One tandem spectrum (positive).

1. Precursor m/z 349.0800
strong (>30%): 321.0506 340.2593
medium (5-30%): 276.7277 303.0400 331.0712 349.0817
Neutral losses: H2O to 331.0712, C2H4 to 321.0506, C2H6O to 303.0400. No formula scored well. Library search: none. tR 39.4 min.

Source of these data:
Source given for the study: environmental samples
MS platform: LTQ Orbitrap Velos Pro
Preparation in this study: Filtered stream water, nano-HPLC on in-house C18 column (ACN/water/formic acid gradient), LTQ Orbitrap Velos Pro, positive ESI, data-dependent top 5 CID MS2.
Health: hydraulic fracturing impacted
Time: day 28
Microcosm type: biotic
Setting: Alex Branch stream
Treatment: DBNPA biocide
Material: stream water
Project: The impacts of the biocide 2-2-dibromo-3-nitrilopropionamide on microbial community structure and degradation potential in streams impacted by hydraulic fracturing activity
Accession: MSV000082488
